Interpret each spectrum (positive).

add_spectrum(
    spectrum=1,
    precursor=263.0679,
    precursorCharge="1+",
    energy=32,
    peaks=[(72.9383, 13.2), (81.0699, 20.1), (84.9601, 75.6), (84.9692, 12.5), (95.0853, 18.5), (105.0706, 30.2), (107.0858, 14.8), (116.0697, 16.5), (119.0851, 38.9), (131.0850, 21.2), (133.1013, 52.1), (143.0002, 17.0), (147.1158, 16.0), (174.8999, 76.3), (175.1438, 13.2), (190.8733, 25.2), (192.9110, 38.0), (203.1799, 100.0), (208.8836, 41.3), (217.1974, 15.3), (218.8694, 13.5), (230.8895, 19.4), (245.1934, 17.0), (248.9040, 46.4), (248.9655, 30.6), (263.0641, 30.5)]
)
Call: Fragments with one fitting formula: 119.0851 C9H11+, 107.0858 C8H11+, 95.0853 C7H11+, 81.0699 C6H9+. No confident formula. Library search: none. The spectrum may be mixed. RT = 11.4 min

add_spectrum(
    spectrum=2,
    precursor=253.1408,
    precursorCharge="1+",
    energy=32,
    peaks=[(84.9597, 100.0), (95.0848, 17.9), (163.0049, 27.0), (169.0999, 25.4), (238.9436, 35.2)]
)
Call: Likely inorganic or metal-containing ion. This scan alone may not settle the call. The spectrum may be mixed. RT = 11.4 min

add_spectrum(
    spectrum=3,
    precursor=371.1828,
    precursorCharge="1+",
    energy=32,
    peaks=[(88.9975, 0.6), (353.1720, 4.4, "C20H26NaO4+ loss of H2O"), (371.1819, 100.0, "C20H28NaO5+ (precursor)")]
)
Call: Tentative composition C20H28NaO5+. RT = 11.4 min

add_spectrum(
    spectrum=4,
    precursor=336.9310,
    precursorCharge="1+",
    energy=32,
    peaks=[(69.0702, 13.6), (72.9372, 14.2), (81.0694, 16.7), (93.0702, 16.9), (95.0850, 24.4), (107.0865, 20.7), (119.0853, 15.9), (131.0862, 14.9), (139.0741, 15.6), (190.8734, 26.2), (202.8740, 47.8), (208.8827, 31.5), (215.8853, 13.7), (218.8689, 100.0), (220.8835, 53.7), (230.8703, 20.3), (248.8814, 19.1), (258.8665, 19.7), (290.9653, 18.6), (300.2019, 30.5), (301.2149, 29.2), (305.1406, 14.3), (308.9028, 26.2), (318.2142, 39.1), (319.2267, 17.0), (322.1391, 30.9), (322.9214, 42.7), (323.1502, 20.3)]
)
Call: Likely inorganic or metal-containing ion. The spectrum may be mixed. RT = 11.4 min

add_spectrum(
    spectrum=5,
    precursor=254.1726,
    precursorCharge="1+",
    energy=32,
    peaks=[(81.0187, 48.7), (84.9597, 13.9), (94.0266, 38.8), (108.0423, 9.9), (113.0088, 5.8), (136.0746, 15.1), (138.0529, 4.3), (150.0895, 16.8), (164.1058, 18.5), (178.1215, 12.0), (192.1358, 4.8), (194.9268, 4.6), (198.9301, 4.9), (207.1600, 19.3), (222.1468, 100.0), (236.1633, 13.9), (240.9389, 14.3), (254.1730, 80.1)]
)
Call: Losses from the precursor: H2O to 236.1633, CH4O to 222.1468. No confident formula. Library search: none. RT = 11.4 min

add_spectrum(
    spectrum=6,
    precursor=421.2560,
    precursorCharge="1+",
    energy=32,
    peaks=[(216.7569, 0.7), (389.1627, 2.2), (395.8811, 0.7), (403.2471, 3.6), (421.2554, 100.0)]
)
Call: Tentative composition C22H38NaO6+. RT = 11.4 min

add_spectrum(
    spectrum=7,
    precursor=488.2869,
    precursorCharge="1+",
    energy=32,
    peaks=[(152.0568, 100.0, "C5H6N5O+"), (178.0728, 8.7, "C7H8N5O+"), (301.2181, 5.8), (452.2629, 2.3), (470.2760, 16.5, "C25H36N5O4+ loss of H2O"), (488.2908, 11.1, "C25H38N5O5+ (precursor)")]
)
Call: Likely formula C25H37N5O5 ([M+H]+, ion C25H38N5O5+). RT = 11.4 min.
Structure candidates for C25H37N5O5 [M+H]+, most likely first: CCCCCC(O)C=CC1C(O)CC(=O)C1CCCCCCC(=O)Nc1nc2[nH]cnc2c(=O)[nH]1 (in silico): 0.21 | not listed: 0.79

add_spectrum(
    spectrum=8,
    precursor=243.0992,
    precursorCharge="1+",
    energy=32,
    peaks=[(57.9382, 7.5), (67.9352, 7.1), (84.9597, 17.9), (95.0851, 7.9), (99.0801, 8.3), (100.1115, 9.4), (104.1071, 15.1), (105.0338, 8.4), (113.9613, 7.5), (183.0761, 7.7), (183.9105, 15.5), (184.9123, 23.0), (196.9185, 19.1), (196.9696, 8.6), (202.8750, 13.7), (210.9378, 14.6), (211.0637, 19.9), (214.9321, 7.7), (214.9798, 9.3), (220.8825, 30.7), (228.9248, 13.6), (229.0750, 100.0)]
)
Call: Fragments with one fitting formula: 104.1071 C5H14NO+, 99.0801 C6H11O+, 95.0851 C7H11+. Possible markers: 104.1071 (choline). No confident formula. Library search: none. RT = 11.4 min

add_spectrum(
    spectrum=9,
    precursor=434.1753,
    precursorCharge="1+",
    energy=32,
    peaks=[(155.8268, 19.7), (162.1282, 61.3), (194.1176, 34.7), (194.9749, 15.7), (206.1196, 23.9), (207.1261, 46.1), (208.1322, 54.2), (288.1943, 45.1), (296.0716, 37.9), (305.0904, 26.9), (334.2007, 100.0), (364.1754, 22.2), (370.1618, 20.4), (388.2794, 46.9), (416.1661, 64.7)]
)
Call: Losses from the precursor: H2O to 416.1661. Fragments with one fitting formula: 162.1282 C11H16N+. No confident formula. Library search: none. RT = 11.4 min

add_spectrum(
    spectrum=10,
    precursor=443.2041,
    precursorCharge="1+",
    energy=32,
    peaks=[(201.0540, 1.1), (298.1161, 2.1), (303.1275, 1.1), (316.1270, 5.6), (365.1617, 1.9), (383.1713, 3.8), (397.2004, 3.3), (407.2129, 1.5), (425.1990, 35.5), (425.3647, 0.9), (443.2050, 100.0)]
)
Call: Composition C23H32NaO7+; not identified further. This scan alone may not settle the call. RT = 11.4 min

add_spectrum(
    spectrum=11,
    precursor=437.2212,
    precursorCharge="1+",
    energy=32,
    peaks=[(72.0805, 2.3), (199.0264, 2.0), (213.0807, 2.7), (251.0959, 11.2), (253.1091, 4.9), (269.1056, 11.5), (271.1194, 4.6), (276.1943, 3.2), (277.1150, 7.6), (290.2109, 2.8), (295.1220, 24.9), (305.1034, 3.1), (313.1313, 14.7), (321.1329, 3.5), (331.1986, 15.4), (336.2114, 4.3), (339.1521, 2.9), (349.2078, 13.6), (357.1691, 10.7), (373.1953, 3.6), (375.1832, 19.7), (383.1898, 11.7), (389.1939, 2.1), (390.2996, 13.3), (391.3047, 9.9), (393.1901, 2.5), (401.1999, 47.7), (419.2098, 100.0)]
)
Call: Losses from the precursor: H2O to 419.2098, 2 H2O to 401.1999, 3 H2O to 383.1898. No confident formula. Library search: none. RT = 11.4 min

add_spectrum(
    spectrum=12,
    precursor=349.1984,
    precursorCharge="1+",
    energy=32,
    peaks=[(287.2007, 0.5), (295.1679, 0.8), (313.1779, 1.9), (331.1878, 15.5, "C18H28NaO4+ loss of H2O"), (349.1985, 100.0, "C18H30NaO5+ (precursor)")]
)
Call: Tentative composition C18H30NaO5+. This scan alone may not settle the call. RT = 11.4 min

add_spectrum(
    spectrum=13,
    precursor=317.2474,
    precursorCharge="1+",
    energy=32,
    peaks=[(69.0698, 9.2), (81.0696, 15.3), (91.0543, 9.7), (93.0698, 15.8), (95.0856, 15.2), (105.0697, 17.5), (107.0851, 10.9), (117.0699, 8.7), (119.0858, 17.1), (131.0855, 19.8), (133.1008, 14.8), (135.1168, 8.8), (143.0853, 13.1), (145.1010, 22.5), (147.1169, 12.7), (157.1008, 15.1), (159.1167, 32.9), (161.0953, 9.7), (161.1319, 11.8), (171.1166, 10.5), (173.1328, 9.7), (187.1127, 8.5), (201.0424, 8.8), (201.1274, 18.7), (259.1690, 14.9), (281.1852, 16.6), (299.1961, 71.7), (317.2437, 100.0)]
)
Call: Fragments with one fitting formula: 173.1328 C13H17+, 171.1166 C13H15+, 159.1167 C12H15+, 157.1008 C12H13+, 147.1169 C11H15+, 145.1010 C11H13+, 143.0853 C11H11+, 135.1168 C10H15+, 133.1008 C10H13+, 131.0855 C10H11+, 119.0858 C9H11+, 117.0699 C9H9+, 107.0851 C8H11+, 105.0697 C8H9+, 95.0856 C7H11+, 93.0698 C7H9+, 91.0543 C7H7+, 81.0696 C6H9+, 69.0698 C5H9+. No confident formula. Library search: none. The spectrum may be mixed. RT = 11.4 min

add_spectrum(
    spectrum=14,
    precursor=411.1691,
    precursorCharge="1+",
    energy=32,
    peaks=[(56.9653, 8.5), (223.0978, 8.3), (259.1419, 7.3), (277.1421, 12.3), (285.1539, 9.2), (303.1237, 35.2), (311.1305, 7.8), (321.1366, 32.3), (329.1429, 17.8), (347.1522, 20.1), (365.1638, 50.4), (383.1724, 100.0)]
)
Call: Losses from the precursor: CH2O2 to 365.1638, CH2O2 + H2O to 347.1522. Formula candidates: C17H31O9S+ (78% of fragment height). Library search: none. RT = 11.4 min

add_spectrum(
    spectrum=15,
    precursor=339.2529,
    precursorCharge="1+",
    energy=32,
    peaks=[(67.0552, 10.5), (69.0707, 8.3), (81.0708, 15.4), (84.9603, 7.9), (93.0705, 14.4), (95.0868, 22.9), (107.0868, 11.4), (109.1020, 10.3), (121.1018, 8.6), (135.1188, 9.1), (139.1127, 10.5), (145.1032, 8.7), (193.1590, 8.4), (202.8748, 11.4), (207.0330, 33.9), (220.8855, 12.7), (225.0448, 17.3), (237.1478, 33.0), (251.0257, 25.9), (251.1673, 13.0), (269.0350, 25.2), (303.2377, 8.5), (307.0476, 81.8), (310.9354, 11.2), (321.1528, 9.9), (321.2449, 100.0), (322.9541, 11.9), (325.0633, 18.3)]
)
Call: Composition C20H35O4+; not identified further. This scan alone may not settle the call. RT = 11.4 min

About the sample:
Source: Homo sapiens
Instrument: Thermo Q Exactive HF-X Orbitrap
Clinical group: normal semen quality
Material: seminal plasma
Birth outcome: Not-live birth
Sample metadata: seminal quality: NSQ; chromatography: Reversed phase; Acquity UPLC HSS T3 C18 (100 x 2.1mm, 1.8um)
Dataset: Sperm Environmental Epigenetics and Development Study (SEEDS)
